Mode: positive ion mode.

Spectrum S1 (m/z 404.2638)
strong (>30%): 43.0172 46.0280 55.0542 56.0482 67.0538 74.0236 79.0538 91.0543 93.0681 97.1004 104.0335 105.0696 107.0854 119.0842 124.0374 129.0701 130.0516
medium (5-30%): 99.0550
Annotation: Tentative composition C20H38NO7+. Retention time: 5.1 min.
Peak formulas, by exact mass: m/z 43.0172 C2H3O+; m/z 55.0542 C4H7+; m/z 67.0538 C5H7+; m/z 79.0538 C6H7+; m/z 91.0543 C7H7+; m/z 97.1004 C7H13+; m/z 105.0696 C8H9+; m/z 107.0854 C8H11+; m/z 129.0701 C10H9+

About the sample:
Organism or sample type: Aspergillus section Flavi
Acquired on: Agilent Quadrupole Time-of-Flight LC/MS
Run details: medium: Czapek yeast agar (CYA); material: agar culture plugs; extract: isopropanol:ethyl acetate (1:3) with 1% formic acid; time: 7 days
Data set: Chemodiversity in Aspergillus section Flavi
